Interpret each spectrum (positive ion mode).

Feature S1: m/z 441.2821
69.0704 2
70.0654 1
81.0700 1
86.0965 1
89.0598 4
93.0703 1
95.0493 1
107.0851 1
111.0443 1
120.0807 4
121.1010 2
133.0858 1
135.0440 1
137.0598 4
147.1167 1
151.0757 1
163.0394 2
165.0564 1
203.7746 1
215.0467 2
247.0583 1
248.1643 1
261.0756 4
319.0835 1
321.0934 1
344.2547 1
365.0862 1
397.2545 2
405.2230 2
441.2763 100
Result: Small ions: 147.1167 C11H15+, 121.1010 C9H13+, 120.0807 C8H10N+, 111.0443 C6H7O2+, 107.0851 C8H11+, 95.0493 C6H7O+, 93.0703 C7H9+, 89.0598 C4H9O2+, 86.0965 C5H12N+, 81.0700 C6H9+, 70.0654 C4H8N+, 69.0704 C5H9+. No confident formula. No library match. RT = 2.9 min

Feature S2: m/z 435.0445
55.0548 9 C4H7+
57.0703 28 C4H9+
67.0546 30 C5H7+
69.0701 7 C5H9+
79.0543 24 C6H7+
81.0336 16 C5H5O+
81.0700 40 C6H9+
83.0856 16 C6H11+
89.0594 12 C4H9O2+
93.0697 25 C7H9+
95.0854 45 C7H11+
97.0645 14 C6H9O+
97.1010 7 C7H13+
105.0700 14 C8H9+
107.0493 8 C7H7O+
107.0857 28 C8H11+
109.1012 35 C8H13+
119.0855 21 C9H11+
121.1013 28 C9H13+
123.0806 8 C8H11O+
127.1119 7
131.0854 22 C10H11+
133.1012 22 C10H13+
135.1166 15 C10H15+
145.1012 15 C11H13+
147.1169 16 C11H15+
149.1326 15
161.1322 7
327.2687 7
344.2660 19
345.2778 31
362.2769 7
363.2880 20
371.0731 47 C17H16NaO8+ loss of CHClO
399.0684 9 C18H16NaO9+ loss of HCl
435.0448 100 C18H17ClNaO9+ precursor
Result: Ion formula probably C18H17ClNaO9+. Another ion of the same compound would help confirm this. Estimated probability 0.68. RT = 2.9 min

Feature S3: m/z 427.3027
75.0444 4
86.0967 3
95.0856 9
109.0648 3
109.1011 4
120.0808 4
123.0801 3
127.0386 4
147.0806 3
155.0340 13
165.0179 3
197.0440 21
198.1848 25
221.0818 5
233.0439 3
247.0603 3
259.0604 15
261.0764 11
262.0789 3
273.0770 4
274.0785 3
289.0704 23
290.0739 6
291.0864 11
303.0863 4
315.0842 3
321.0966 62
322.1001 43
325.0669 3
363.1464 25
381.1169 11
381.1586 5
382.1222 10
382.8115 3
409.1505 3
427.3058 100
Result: Ion formula probably C22H44NaO6+. Another ion of the same compound would help confirm this. Some main peaks are unassigned, so the spectrum may be mixed. RT = 2.7 min

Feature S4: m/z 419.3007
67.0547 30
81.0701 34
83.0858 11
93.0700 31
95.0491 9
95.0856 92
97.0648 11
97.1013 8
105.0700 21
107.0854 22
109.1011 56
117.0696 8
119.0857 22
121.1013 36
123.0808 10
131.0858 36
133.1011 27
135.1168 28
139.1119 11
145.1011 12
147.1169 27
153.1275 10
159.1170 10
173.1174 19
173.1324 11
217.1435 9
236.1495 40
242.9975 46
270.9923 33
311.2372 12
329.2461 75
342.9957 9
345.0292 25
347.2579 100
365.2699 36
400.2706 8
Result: Neutral losses: 3 H2O to 365.2699. Small ions: 173.1324 C13H17+, 173.1174 C9H17O3+, 159.1170 C12H15+, 153.1275 C10H17O+, 147.1169 C11H15+, 145.1011 C11H13+, 139.1119 C9H15O+, 135.1168 C10H15+, 133.1011 C10H13+, 131.0858 C10H11+, 123.0808 C8H11O+, 121.1013 C9H13+, 119.0857 C9H11+, 117.0696 C9H9+, 109.1011 C8H13+, 107.0854 C8H11+, 105.0700 C8H9+, 97.1013 C7H13+, 97.0648 C6H9O+, 95.0856 C7H11+, 93.0700 C7H9+, 83.0858 C6H11+, 81.0701 C6H9+, 67.0547 C5H7+. Formula candidates: C22H43O7+ 0.26. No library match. RT = 2.7 min

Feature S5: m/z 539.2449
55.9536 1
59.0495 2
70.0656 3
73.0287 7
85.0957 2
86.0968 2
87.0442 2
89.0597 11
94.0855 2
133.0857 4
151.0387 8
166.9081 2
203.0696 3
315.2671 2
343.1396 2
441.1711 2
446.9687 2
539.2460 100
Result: Small ions: 89.0597 C4H9O2+, 87.0442 C4H7O2+, 86.0968 C5H12N+, 73.0287 C3H5O2+, 70.0656 C4H8N+, 59.0495 C3H7O+. No confident formula. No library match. RT = 2.7 min

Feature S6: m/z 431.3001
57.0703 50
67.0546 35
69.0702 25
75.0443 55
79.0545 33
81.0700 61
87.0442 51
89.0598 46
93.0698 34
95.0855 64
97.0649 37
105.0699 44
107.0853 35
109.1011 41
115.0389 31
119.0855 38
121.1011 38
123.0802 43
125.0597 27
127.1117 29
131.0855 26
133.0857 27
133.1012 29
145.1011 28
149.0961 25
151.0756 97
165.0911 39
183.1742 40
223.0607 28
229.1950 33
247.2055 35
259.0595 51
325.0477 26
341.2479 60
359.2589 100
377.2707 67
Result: Neutral losses: 3 H2O to 377.2707. Small ions: 149.0961 C10H13O+, 145.1011 C11H13+, 133.1012 C10H13+, 131.0855 C10H11+, 121.1011 C9H13+, 119.0855 C9H11+, 115.0389 C5H7O3+, 109.1011 C8H13+, 107.0853 C8H11+, 105.0699 C8H9+, 97.0649 C6H9O+, 95.0855 C7H11+, 93.0698 C7H9+, 89.0598 C4H9O2+, 87.0442 C4H7O2+, 81.0700 C6H9+, 79.0545 C6H7+, 75.0443 C3H7O2+, 69.0702 C5H9+, 67.0546 C5H7+, 57.0703 C4H9+. No confident formula. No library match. RT = 2.8 min

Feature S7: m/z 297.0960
57.0703 3
67.0546 3
79.0537 2
81.0700 6 C6H9+
87.0435 1
93.0693 1
95.0855 4
107.0849 1
109.1008 2
119.0849 2
121.1007 2
123.0549 2
123.0799 1
135.1162 2
137.0957 2
159.1167 2
163.0387 1
169.0494 5 C8H9O4+
169.1587 4
177.0542 2
181.0498 3
187.0382 2
191.0340 3
195.0652 9 C10H11O4+
205.0496 23 C11H9O4+ loss of C3H8O3
206.0523 1
223.0600 21 C11H11O5+ loss of C3H6O2
232.9273 3
237.0755 100 C12H13O5+ loss of C2H4O2
238.0785 5
250.9387 2
265.0254 1
265.0703 22 C13H13O6+ loss of CH4O
275.0569 3
279.1591 2
297.0964 24 C14H17O7+ precursor
Result: Ion formula probably C14H17O7+. Estimated probability 0.65. RT = 2.9 min

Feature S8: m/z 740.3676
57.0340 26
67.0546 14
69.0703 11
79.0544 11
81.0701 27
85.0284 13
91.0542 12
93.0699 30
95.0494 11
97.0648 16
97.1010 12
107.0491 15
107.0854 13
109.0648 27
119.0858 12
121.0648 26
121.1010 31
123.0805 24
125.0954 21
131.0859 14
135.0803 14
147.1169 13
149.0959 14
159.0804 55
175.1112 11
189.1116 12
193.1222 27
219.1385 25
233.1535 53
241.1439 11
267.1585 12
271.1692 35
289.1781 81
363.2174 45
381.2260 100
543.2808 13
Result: Small ions: 147.1169 C11H15+, 131.0859 C10H11+, 123.0805 C8H11O+, 121.1010 C9H13+, 119.0858 C9H11+, 107.0854 C8H11+, 97.1010 C7H13+, 95.0494 C6H7O+, 93.0699 C7H9+, 91.0542 C7H7+, 85.0284 C4H5O2+, 81.0701 C6H9+, 79.0544 C6H7+, 69.0703 C5H9+, 67.0546 C5H7+, 57.0340 C3H5O+. No confident formula. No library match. RT = 2.6 min

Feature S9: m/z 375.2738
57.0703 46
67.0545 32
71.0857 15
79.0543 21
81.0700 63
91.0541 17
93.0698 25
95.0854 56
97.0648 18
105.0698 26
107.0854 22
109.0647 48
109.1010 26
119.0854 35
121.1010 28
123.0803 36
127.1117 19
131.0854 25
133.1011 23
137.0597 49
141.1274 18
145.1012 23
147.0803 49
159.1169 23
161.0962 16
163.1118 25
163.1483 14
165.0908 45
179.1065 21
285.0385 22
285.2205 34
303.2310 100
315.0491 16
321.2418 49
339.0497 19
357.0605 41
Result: Neutral losses: 3 H2O to 321.2418. Formula candidates: C20H39O6+ 0.73. The first would be C20H38O6 as [M+H]+. If C20H39O6+: fragments: 321.2418 C20H33O3+, 303.2310 C20H31O2+, 285.2205 C20H29O+, 179.1065 C11H15O2+, 165.0908 C10H13O2+, 163.1483 C12H19+, 163.1118 C11H15O+, 161.0962 C11H13O+, 159.1169 C12H15+, 147.0803 C10H11O+, 145.1012 C11H13+, 141.1274 C9H17O+, 137.0597 C8H9O2+, 133.1011 C10H13+, 131.0854 C10H11+, 127.1117 C8H15O+, 123.0803 C8H11O+, 121.1010 C9H13+, 119.0854 C9H11+, 109.1010 C8H13+, 109.0647 C7H9O+, 107.0854 C8H11+, 105.0698 C8H9+, 97.0648 C6H9O+, 95.0854 C7H11+, 93.0698 C7H9+, 91.0541 C7H7+, 81.0700 C6H9+, 79.0543 C6H7+, 71.0857 C5H11+, 67.0545 C5H7+, 57.0703 C4H9+. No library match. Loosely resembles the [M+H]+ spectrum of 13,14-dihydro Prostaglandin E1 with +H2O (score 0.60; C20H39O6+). RT = 3.0 min

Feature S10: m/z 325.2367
57.0703 14 C4H9+
67.0545 15 C5H7+
71.0492 8 C4H7O+
79.0543 13 C6H7+
81.0700 18 C6H9+
91.0542 9 C7H7+
92.0495 17
93.0696 12 C7H9+
95.0491 40 C6H7O+
95.0855 19 C7H11+
99.0440 8 C5H7O2+
105.0699 11 C8H9+
107.0492 21 C7H7O+
107.0856 11 C8H11+
108.0443 29
109.0647 10 C7H9O+
109.1012 10 C8H13+
113.0597 10 C6H9O2+
119.0855 10 C9H11+
123.0804 12 C8H11O+
131.0854 10 C10H11+
133.1008 9 C10H13+
139.0751 9 C8H11O2+
142.0611 46
147.0809 8 C10H11O+
149.0961 9 C10H13O+
151.0752 30 C9H11O2+
156.0113 100
169.0860 30 C9H13O3+
170.0922 27
183.1741 11 C12H23O+
227.0106 27
289.1794 24
289.2152 22 C19H29O2+ loss of 2 H2O
297.0642 20
307.2263 16 C19H31O3+ loss of H2O
Result: Ion formula probably C19H33O4+. Estimated probability 0.82. RT = 2.9 min

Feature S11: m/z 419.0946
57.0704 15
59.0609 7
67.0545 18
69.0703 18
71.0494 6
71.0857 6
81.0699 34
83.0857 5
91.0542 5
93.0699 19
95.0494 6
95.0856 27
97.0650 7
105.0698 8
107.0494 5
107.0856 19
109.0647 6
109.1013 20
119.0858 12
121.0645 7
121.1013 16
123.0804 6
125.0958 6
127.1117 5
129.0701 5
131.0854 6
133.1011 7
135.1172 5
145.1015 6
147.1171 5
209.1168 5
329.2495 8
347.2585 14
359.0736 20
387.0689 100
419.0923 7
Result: Neutral losses: CH4O to 387.0689, C2H4O2 to 359.0736. Formula candidates: C13H24O13P+ 0.53; C15H19N2O12+ 0.10. The first would be C13H23O13P as [M+H]+. If C13H24O13P+: fragments: 387.0689 C12H20O12P+, 359.0736 C11H20O11P+, 209.1168 C12H17O3+, 147.1171 C11H15+, 145.1015 C11H13+, 135.1172 C10H15+, 133.1011 C10H13+, 131.0854 C10H11+, 129.0701 C10H9+, 127.1117 C8H15O+, 125.0958 C8H13O+, 123.0804 C8H11O+, 121.1013 C9H13+, 121.0645 C8H9O+, 119.0858 C9H11+, 109.1013 C8H13+, 109.0647 C7H9O+, 107.0856 C8H11+, 107.0494 C7H7O+, 105.0698 C8H9+, 97.0650 C6H9O+, 95.0856 C7H11+, 95.0494 C6H7O+, 93.0699 C7H9+, 91.0542 C7H7+, 83.0857 C6H11+, 81.0699 C6H9+, 71.0857 C5H11+, 71.0494 C4H7O+, 69.0703 C5H9+, 67.0545 C5H7+, 57.0704 C4H9+. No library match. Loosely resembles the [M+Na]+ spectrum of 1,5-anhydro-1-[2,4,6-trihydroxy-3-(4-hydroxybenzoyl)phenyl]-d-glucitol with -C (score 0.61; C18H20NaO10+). RT = 2.9 min

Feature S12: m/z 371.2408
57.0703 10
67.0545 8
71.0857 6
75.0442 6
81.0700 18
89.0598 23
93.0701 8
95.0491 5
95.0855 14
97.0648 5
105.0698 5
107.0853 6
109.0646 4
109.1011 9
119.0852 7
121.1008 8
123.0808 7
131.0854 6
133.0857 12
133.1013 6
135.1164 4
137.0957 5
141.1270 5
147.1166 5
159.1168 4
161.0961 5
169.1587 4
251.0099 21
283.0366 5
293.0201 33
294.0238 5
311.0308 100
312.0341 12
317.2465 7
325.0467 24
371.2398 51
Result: Small ions: 147.1166 C11H15+, 133.1013 C10H13+, 131.0854 C10H11+, 123.0808 C8H11O+, 121.1008 C9H13+, 119.0852 C9H11+, 109.1011 C8H13+, 107.0853 C8H11+, 105.0698 C8H9+, 95.0855 C7H11+, 93.0701 C7H9+, 89.0598 C4H9O2+, 81.0700 C6H9+, 75.0442 C3H7O2+, 71.0857 C5H11+, 67.0545 C5H7+, 57.0703 C4H9+. No confident formula. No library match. RT = 2.9 min

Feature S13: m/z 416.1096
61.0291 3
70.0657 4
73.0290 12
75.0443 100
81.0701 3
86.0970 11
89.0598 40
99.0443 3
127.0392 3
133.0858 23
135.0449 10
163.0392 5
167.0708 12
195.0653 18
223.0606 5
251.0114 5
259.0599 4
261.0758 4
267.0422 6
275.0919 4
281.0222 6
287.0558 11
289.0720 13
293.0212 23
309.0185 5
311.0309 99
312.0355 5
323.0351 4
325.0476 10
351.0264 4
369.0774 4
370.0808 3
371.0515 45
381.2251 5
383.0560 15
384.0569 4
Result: Neutral losses: C2H7N to 371.0515. Formula candidates: C17H23NO9P+ 0.70. If C17H23NO9P+: assigned ions: 371.0515 C15H16O9P+, 325.0476 C14H14O7P+, 311.0309 C13H12O7P+, 289.0720 C15H13O6+, 287.0558 C15H11O6+, 281.0222 C12H10O6P+, 267.0422 C12H12O5P+, 259.0599 C14H11O5+, 251.0114 C11H8O5P+, 223.0606 C11H11O5+, 195.0653 C10H11O4+, 167.0708 C9H11O3+, 163.0392 C9H7O3+, 135.0449 C8H7O2+, 133.0858 C6H13O3+, 89.0598 C4H9O2+, 86.0970 C5H12N+, 75.0443 C3H7O2+, 73.0290 C3H5O2+. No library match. RT = 2.7 min

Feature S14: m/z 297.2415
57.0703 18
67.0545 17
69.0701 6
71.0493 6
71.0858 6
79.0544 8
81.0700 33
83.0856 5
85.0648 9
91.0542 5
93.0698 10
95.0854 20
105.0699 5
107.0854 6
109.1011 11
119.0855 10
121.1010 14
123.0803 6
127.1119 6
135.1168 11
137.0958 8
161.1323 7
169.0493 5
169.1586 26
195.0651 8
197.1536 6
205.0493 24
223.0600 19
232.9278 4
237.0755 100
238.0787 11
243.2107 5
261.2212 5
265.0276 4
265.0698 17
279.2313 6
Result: Ion formula C18H33O3+; adduct and structure open. RT = 3.0 min

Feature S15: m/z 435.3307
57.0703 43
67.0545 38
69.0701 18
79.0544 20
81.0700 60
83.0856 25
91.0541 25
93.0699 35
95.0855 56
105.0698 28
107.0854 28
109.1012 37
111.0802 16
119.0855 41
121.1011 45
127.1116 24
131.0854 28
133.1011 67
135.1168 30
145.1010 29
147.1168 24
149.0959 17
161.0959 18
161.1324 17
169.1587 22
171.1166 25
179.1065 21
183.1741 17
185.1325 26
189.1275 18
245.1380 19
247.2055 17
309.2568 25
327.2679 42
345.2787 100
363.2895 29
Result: Formula candidates: C23H47O7+ 0.69. The first would be C23H46O7 as [M+H]+. If C23H47O7+: main product ions: 363.2895 C23H39O3+, 345.2787 C23H37O2+, 189.1275 C13H17O+, 185.1325 C14H17+, 183.1741 C12H23O+, 179.1065 C11H15O2+, 171.1166 C13H15+, 169.1587 C11H21O+, 161.1324 C12H17+, 161.0959 C11H13O+, 149.0959 C10H13O+, 147.1168 C11H15+, 145.1010 C11H13+, 135.1168 C10H15+, 133.1011 C10H13+, 131.0854 C10H11+, 127.1116 C8H15O+, 121.1011 C9H13+, 119.0855 C9H11+, 111.0802 C7H11O+, 109.1012 C8H13+, 107.0854 C8H11+, 105.0698 C8H9+, 95.0855 C7H11+, 93.0699 C7H9+, 91.0541 C7H7+, 83.0856 C6H11+, 81.0700 C6H9+, 79.0544 C6H7+, 69.0701 C5H9+, 67.0545 C5H7+, 57.0703 C4H9+. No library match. RT = 3.0 min

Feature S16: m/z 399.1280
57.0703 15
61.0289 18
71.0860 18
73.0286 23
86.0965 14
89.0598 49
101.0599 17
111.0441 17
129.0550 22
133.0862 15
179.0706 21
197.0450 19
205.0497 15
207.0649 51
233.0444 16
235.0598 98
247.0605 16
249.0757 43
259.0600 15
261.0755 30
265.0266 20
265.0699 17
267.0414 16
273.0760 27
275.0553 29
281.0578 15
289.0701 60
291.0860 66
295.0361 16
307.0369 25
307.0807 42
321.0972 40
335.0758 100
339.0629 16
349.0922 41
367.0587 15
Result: Small ions: 133.0862 C6H13O3+, 129.0550 C6H9O3+, 101.0599 C5H9O2+, 89.0598 C4H9O2+, 86.0965 C5H12N+, 73.0286 C3H5O2+, 71.0860 C5H11+, 61.0289 C2H5O2+, 57.0703 C4H9+. No confident formula. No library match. RT = 2.7 min

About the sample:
Source given for the study: environmental samples
Mass spectrometer: Q Exactive
Preparation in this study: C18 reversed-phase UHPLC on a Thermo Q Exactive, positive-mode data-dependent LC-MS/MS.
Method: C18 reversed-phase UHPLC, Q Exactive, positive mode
Project: EMP 500 Metabolomics
Tags: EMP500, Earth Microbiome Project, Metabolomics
